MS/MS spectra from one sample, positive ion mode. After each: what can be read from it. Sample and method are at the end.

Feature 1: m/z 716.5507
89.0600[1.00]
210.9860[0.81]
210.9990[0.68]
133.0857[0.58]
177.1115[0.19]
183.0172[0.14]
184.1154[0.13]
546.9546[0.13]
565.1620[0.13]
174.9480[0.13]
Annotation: Tentative composition C36H78NO12+. The call may need more than this one scan. Retention time: 28.4 min. CE 30.

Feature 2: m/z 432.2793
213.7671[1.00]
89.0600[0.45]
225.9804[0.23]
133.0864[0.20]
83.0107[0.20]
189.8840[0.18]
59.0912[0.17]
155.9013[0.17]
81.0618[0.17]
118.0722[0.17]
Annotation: Fragments with one fitting formula: 133.0864 C6H13O3+, 89.0600 C4H9O2+. No confident formula. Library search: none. Retention time: 28.4 min. CE 30.

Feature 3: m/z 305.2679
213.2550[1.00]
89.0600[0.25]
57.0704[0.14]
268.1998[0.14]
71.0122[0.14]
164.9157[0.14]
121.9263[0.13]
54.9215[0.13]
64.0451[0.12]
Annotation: Fragments with one fitting formula: 89.0600 C4H9O2+, 57.0704 C4H9+. No confident formula. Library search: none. Retention time: 28.4 min. CE 30.

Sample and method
Instrument: Thermo Q Exactive HF-X Orbitrap
Run type: pooled QC
Method: reversed phase C30, polarity switching
Run details: sec fraction: QC Pool; material: Blood (plasma); chromatography: Reversed phase; Thermo Accucore C30 (150 x 2.1 mm, 2.6 µm)
Data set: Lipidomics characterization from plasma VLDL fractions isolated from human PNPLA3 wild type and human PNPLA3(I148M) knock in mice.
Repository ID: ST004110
